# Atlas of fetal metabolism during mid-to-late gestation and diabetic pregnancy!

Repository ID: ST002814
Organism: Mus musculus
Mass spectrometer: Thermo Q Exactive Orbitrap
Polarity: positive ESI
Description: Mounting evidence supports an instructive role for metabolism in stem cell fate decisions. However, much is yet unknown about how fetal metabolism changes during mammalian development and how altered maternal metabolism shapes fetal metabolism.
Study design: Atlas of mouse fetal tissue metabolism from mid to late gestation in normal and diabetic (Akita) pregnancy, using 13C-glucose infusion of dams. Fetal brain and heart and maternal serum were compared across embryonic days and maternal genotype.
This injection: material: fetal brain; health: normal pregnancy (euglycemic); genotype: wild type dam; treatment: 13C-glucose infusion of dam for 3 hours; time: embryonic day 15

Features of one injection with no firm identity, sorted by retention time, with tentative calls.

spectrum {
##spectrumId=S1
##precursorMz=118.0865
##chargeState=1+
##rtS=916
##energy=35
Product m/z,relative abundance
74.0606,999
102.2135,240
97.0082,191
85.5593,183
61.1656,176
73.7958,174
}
Ion formula C5H12NO2+; adduct and structure open. A better scan would help confirm this. (p = 0.96).
Annotated peaks: 74.0606 = C3H8NO+ loss of C2H4O

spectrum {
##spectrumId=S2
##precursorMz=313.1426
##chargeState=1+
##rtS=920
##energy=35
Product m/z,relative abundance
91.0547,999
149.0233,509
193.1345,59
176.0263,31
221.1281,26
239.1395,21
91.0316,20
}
Likely Benzyl butyl phthalate, CCCCOC(=O)c1ccccc1C(=O)OCc1ccccc1 or a close isomer (C19H20O4, [M+H]+). Likely class: Benzene and substituted derivatives. (p = 0.86).
Annotated peaks: 149.0233 = C8H5O3+ | 91.0547 = C7H7+
Structure candidates for C19H20O4 [M+H]+, most likely first: Benzyl butyl phthalate, CCCCOC(=O)c1ccccc1C(=O)OCc1ccccc1, p=86% | not listed, p=14%

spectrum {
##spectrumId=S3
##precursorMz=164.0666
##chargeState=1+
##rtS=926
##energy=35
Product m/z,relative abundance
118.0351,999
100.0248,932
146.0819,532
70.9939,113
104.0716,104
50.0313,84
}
Likely magnesium adduct ion: MgC6H10N3O+. (p = 0.65)

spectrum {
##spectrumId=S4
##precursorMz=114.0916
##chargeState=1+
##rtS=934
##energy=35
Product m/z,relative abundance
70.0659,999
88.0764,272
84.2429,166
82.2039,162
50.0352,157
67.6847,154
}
Tentative composition C6H12NO+. (p = 0.68) The spectrum may be mixed.
Annotated peaks: 88.0764 = C4H10NO+ loss of C2H2 | 70.0659 = C4H8N+ loss of C2H4O

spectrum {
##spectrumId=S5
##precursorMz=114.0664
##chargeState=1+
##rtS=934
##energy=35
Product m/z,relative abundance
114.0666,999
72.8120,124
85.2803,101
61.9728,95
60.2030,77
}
Ion formula C4H8N3O+; adduct and structure open. A better scan would help confirm this. The spectrum may be mixed.

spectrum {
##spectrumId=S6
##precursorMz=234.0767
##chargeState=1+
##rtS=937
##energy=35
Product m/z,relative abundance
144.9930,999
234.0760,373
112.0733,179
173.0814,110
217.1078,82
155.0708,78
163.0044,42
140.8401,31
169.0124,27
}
Tentatively C[N+](C)(CCO)CCCS(=O)(=O)[O-] (C7H17NO4S, [M+Na]+). Likely class: Organic sulfonic acids and derivatives. (p = 0.59).
Annotated peaks: 234.0760 = C7H17NNaO4S+ (precursor) | 163.0044 = C3H8NaO4S+ loss of C4H9N | 144.9930 = C3H6NaO3S+ loss of C4H11NO | 112.0733 = C4H11NNaO+
Structure candidates for C7H17NO4S [M+Na]+, most likely first: C[N+](C)(CCO)CCCS(=O)(=O)[O-], p=59% | not listed, p=41%

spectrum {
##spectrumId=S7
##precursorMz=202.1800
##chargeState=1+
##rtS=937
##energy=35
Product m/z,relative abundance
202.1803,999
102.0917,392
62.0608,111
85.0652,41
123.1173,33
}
Likely 4-Hydroxy-1-(2-hydroxyethyl)-2,2,6,6-tetramethylpiperidine, CC1(C)CC(O)CC(C)(C)N1CCO (C11H23NO2, [M+H]+). (p = 0.78) The spectrum may be mixed.
Annotated peaks: 202.1803 = C11H24NO2+ (precursor) | 123.1173 = C9H15+ loss of C2H9NO2 | 102.0917 = C5H12NO+ | 85.0652 = C5H9O+ | 62.0608 = C2H8NO+
Structure candidates for C11H23NO2 [M+H]+, most likely first: 4-Hydroxy-1-(2-hydroxyethyl)-2,2,6,6-tetramethylpiperidine, CC1(C)CC(O)CC(C)(C)N1CCO, p=78% | 1-(2-hydroxyethyl)-2,2,5,6-tetramethylpiperidin-4-ol, CC1C(O)CC(C)(C)N(CCO)C1C, p=4% | 1-(2-hydroxyethyl)-2,2,5,5-tetramethylpiperidin-4-ol, CC1(C)CN(CCO)C(C)(C)CC1O, p=4% | not listed, p=14%

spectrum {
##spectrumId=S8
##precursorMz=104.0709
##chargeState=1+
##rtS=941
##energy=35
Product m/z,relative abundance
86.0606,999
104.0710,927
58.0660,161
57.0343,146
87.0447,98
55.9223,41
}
Tentatively 3-aminoisobutanoic acid, CC(CN)C(=O)O (C4H9NO2, [M+H]+). (p = 0.62).
Annotated peaks: 104.0710 = C4H10NO2+ (precursor) | 87.0447 = C4H7O2+ loss of NH3 | 86.0606 = C4H8NO+ loss of H2O | 58.0660 = C3H8N+ loss of CH2O2 | 57.0343 = C3H5O+ loss of CH5NO
Structure candidates for C4H9NO2 [M+H]+, most likely first: 3-aminoisobutanoic acid, CC(CN)C(=O)O, p=62% | not listed, p=38%
